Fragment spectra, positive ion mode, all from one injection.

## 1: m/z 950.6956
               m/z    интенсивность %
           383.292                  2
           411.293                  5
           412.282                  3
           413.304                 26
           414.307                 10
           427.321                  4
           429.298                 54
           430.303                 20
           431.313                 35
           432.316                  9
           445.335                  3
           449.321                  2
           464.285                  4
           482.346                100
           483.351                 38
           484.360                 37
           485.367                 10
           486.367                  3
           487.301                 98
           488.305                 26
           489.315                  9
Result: [2M+NH4]+ of C27H46O6; a weak lead is CC(CCCC(CO)C(=O)O)C1CCC2C3C(O)CC4CC(O)CCC4(C)C3CC(O)C12C or something close to it. Another ion of the same compound would help confirm this. Retention 5.2 min.
Peak formulas, by exact mass: 411.293 C20H43O8+; 413.304 C27H41O3+; 427.321 C28H43O3+; 429.298 C27H41O4+; 431.313 C27H43O4+; 464.285 C22H42NO9+; 487.301 C36H39O+; 489.315 C36H41O+

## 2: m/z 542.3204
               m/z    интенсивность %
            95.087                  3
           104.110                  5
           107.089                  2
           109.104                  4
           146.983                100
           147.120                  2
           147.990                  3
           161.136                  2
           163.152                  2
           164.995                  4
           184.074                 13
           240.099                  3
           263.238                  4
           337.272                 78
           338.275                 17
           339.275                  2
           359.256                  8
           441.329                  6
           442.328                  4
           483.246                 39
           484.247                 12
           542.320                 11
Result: Ion C26H50NNaO7P+, likely [M+Na]+ of C26H50NO7P; structure open. Likely class: Glycerophospholipids. Retention 5.7 min.
Peak formulas, by exact mass: 146.983 C4H4O4P+; 483.246 C23H41NaO7P+; 542.320 C26H50NNaO7P+ (precursor)

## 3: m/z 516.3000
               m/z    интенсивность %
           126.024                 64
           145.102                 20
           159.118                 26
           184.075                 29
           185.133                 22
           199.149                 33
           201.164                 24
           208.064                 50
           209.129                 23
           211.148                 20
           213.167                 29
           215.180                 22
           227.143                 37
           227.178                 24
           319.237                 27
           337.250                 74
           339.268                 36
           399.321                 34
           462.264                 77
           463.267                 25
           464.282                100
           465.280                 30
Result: Ion formula C26H46NO7S+; adduct and structure open. Retention 4.8 min.
Peak formulas, by exact mass: 145.102 C11H13+; 159.118 C12H15+; 184.075 C12H10NO+; 185.133 C14H17+; 199.149 C15H19+; 201.164 C15H21+; 208.064 C7H14NO4S+; 211.148 C16H19+; 213.167 C13H25S+; 215.180 C16H23+; 227.143 C16H19O+; 227.178 C17H23+; 339.268 C24H35O+

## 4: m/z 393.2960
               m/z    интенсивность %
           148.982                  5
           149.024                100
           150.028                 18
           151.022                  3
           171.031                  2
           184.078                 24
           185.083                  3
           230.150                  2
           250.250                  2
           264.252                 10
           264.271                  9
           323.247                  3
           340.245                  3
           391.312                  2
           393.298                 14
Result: Ion formula probably C22H42NaO4+. This scan alone may not settle the call. Retention 8.2 min.

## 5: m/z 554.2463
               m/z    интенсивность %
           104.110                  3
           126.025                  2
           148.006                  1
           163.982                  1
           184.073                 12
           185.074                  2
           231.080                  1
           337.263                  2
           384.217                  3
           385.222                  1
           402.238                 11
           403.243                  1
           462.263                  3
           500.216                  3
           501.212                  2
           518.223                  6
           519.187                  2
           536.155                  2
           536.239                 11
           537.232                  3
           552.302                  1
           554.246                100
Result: Losses from the precursor: H2O to 536.239, 3 H2O to 500.216. No confident formula. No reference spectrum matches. Retention 4.2 min.

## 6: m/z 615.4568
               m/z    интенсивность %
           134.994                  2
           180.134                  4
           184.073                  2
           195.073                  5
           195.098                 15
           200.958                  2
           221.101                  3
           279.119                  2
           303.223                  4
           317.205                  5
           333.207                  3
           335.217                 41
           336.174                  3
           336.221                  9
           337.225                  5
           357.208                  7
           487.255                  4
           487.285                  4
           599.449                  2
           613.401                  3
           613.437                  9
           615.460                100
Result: Ion formula probably C36H64NaO6+. This scan alone may not settle the call. Retention 8.3 min.
Peak formulas, by exact mass: 195.098 C9H16NaO3+; 221.101 C9H17O6+; 333.207 C20H29O4+; 335.217 C18H32NaO4+; 615.460 C36H64NaO6+ (precursor)

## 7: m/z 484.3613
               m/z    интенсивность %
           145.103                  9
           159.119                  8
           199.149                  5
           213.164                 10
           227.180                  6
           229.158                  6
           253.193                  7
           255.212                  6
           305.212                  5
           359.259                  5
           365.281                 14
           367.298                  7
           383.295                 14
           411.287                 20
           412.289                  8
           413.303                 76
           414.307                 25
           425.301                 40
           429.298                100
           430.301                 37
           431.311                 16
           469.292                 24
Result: Ion formula C27H50NO6+; adduct and structure open. Much of the strong signal is not assigned to this ion. Retention 5.2 min.

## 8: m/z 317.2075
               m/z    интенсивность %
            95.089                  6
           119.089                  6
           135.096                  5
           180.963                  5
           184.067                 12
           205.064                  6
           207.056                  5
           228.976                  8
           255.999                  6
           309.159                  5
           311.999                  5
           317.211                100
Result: Ion formula probably C20H29O3+. This scan alone may not settle the call. Retention 6.2 min.

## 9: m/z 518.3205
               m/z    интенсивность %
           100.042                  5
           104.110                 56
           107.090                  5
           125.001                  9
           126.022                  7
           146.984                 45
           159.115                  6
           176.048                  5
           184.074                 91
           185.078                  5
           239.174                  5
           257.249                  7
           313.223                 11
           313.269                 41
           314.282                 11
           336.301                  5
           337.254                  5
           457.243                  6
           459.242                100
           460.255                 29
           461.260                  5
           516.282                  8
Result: Ion formula C24H50NNaO7P+; adduct and structure open. Retention 7.6 min.

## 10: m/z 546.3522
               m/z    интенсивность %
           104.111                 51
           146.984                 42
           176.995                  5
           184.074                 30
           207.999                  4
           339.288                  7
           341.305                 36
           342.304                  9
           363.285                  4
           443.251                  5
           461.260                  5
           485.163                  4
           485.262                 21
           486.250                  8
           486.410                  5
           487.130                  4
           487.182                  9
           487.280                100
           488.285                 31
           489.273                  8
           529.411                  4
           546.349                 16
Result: Tentatively the lipid LPC 18:0 (C26H54NO7P, [M+Na]+). Retention 6.9 min.
Peak formulas, by exact mass: 146.984 C4H4O4P+; 341.305 C21H41O3+; 443.251 C21H41NaO6P+; 461.260 C21H43NaO7P+; 487.280 C23H45NaO7P+; 546.349 C26H54NNaO7P+ (precursor)

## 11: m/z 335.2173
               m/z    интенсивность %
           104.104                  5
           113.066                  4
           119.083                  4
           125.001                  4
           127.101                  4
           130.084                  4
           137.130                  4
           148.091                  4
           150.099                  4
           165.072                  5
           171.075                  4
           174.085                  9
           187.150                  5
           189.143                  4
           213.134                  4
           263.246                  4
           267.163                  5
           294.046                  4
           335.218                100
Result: Ion formula C18H32NaO4+; adduct and structure open. Another ion of the same compound would help confirm this. Retention 5.5 min.

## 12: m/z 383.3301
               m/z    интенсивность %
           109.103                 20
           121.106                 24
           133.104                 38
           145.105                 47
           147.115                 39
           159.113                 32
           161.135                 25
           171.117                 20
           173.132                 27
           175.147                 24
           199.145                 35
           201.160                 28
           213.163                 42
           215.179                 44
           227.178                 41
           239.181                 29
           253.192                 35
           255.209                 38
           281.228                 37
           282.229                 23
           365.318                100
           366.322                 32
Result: Ion formula C27H43O+; adduct and structure open. Much of the strong signal is not assigned to this ion. Retention 5.4 min.

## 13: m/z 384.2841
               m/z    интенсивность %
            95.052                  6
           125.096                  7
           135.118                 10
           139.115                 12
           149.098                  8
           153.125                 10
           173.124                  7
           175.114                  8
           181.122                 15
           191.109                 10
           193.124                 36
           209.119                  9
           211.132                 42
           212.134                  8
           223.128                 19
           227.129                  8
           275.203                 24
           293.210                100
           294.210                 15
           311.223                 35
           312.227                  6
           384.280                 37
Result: By mass alone: 135.118 C10H15+. No confident formula. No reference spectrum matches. Retention 4.4 min.

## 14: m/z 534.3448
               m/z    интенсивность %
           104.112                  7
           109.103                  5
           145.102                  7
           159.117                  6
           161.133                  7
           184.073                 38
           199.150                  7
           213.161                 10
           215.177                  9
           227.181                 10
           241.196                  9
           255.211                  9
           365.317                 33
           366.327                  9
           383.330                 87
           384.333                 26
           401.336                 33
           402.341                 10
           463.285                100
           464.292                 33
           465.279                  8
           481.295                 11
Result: By mass alone: 161.133 C12H17+, 159.117 C12H15+, 145.102 C11H13+. No confident formula. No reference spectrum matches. Retention 5.5 min.

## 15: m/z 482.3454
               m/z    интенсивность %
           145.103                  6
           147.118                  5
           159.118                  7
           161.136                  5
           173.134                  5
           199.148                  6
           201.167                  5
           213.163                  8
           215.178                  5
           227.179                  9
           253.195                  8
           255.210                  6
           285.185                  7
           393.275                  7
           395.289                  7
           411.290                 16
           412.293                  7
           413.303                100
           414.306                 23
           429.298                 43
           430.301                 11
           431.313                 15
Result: Ion formula probably C27H48NO6+. Retention 5.0 min.

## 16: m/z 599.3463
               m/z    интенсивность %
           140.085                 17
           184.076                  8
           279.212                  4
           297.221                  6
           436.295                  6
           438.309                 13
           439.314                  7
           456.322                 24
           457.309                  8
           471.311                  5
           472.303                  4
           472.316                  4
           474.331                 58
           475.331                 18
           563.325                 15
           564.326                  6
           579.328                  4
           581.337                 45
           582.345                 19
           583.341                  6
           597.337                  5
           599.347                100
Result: Losses from the precursor: H2O to 581.337, 2 H2O to 563.325. Candidate ion formulas, none certain: C37H47N2O5+ 0.26. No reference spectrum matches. Retention 3.7 min.

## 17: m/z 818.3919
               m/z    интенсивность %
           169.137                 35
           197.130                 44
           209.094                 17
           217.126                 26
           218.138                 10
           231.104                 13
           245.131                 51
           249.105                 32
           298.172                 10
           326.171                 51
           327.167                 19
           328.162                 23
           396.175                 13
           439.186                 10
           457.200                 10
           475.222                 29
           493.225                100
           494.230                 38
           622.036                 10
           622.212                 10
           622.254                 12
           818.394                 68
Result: Ion C38H56N7O13+, likely [M+H]+ of C38H55N7O13; structure open. Retention 3.3 min.
Peak formulas, by exact mass: 197.130 C10H17N2O2+; 209.094 C10H13N2O3+; 245.131 C14H17N2O2+; 298.172 C9H24N5O6+; 622.212 C25H32N7O12+; 818.394 C38H56N7O13+ (precursor)
Chance of each structure for C38H55N7O13 [M+H]+: CC(C)C(NC(=O)C1CCCN1)C(=O)NC(CCC(=O)O)C(=O)N1CCCC1C(=O)NC(Cc1ccccc1)C(=O)NC(C(=O)NC(CCC(=O)O)C(=O)O)C(C)O (in silico) (0.19); not listed (0.81)

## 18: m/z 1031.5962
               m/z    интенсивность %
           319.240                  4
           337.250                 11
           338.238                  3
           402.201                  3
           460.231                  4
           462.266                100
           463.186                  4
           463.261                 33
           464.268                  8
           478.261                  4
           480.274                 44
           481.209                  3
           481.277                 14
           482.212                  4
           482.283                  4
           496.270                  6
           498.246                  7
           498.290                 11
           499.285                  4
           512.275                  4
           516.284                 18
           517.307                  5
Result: Ion formula C52H91N2O14S2+; adduct and structure open. This scan alone may not settle the call. Retention 3.8 min.
Chance of each structure for C26H45NO7S [2M+H]+: Taurocholic acid, CC(CCC(=O)NCCS(=O)(=O)O)C1CCC2C3C(O)CC4CC(O)CCC4(C)C3CC(O)C12C (0.12); taurohyocholic acid, CC(CCC(=O)NCCS(=O)(=O)O)C1CCC2C3C(O)C(O)C4CC(O)CCC4(C)C3CCC12C (0.03); not listed (0.85)

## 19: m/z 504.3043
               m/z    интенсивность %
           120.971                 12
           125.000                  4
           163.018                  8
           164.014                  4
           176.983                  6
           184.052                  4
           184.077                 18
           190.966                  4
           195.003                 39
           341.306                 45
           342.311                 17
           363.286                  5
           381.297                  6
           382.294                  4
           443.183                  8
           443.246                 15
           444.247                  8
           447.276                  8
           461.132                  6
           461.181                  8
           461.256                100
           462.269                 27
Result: Ion formula C23H48NNaO7P+; adduct and structure open. Retention 6.4 min.
Peak formulas, by exact mass: 184.077 C12H10NO+; 195.003 C3H9NaO6P+; 341.306 C21H41O3+; 363.286 C21H40NaO3+; 381.297 C21H42NaO4+; 444.247 C20H40NNaO6P+

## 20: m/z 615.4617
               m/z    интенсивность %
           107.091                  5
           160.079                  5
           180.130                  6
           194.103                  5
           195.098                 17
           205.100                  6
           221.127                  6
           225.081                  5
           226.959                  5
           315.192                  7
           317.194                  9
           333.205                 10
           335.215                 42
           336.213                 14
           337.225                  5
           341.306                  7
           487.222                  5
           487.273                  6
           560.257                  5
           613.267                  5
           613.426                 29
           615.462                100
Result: Ion formula probably C36H64NaO6+. This scan alone may not settle the call. Retention 8.2 min.

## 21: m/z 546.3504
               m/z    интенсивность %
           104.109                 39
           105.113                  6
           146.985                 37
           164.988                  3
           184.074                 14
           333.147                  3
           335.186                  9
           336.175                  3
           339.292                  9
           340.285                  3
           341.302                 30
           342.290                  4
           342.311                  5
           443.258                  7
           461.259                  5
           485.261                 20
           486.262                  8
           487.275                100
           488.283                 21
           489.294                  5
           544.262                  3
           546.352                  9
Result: Ion formula C26H54NNaO7P+; adduct and structure open. This scan alone may not settle the call. Retention 7.0 min.

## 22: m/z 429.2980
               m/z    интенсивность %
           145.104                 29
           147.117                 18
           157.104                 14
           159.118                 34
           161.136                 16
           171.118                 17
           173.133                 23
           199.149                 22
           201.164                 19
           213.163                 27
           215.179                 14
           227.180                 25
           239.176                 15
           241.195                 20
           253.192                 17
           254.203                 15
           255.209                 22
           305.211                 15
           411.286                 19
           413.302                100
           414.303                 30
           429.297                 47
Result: Ion formula C27H41O4+; adduct and structure open. Retention 5.0 min.
Peak formulas, by exact mass: 147.117 C11H15+; 159.118 C12H15+; 173.133 C13H17+; 199.149 C15H19+; 201.164 C15H21+; 213.163 C16H21+; 215.179 C16H23+; 227.180 C17H23+; 241.195 C18H25+; 255.209 C19H27+; 305.211 C19H29O3+; 429.297 C27H41O4+ (precursor)

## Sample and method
Source given for the study: animalia
Acquired on: maXis
Preparation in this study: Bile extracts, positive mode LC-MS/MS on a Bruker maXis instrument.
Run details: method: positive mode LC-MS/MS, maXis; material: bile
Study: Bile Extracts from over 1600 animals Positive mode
